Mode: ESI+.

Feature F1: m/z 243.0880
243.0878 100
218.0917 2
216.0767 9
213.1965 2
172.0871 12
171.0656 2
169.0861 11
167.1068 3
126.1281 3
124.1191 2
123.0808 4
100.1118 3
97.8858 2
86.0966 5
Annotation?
Tentatively lumichrome, Cc1cc2nc3[nH]c(=O)[nH]c(=O)c3nc2cc1C or a related isomer (C12H10N4O2, [M+H]+). It comes off at 3.0 min.
